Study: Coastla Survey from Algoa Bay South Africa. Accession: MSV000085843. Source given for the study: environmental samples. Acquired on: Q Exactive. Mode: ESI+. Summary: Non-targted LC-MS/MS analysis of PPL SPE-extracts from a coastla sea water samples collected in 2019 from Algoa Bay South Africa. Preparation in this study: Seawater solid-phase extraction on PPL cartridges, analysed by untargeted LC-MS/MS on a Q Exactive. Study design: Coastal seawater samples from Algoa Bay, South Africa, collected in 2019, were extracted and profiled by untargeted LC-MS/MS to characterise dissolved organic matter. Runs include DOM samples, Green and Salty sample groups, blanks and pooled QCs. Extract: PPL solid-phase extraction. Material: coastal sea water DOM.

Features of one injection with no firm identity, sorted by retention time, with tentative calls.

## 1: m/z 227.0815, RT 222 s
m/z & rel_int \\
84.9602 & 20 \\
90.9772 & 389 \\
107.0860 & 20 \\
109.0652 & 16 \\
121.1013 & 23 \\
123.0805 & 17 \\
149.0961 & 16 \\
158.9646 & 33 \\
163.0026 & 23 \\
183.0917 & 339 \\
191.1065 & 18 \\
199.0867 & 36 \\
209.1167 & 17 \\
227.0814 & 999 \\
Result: Precursor loses CO2 to 183.0917. By mass alone: 107.0860 C8H11+.

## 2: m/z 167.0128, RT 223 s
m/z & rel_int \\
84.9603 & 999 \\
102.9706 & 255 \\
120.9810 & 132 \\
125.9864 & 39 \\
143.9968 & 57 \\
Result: Likely inorganic or metal-containing ion.

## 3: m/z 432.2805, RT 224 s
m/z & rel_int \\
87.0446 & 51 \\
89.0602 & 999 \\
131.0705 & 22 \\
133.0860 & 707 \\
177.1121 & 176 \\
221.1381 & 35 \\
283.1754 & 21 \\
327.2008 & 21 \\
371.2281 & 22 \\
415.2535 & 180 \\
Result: Likely Nonaethylene glycol, OCCOCCOCCOCCOCCOCCOCCOCCOCCO (C18H38O10, [M+NH4]+).
Assigned peaks: 87.0446 C4H7O2+; 89.0602 C4H9O2+ (piece *CCOCCO); 177.1121 C8H17O4+ (piece *CCOCCOCCOCCO); 415.2535 C18H39O10+ loss of NH3
Chance of each structure for C18H38O10 [M+NH4]+: Nonaethylene glycol, OCCOCCOCCOCCOCCOCCOCCOCCOCCO (0.88); none of these (0.12)
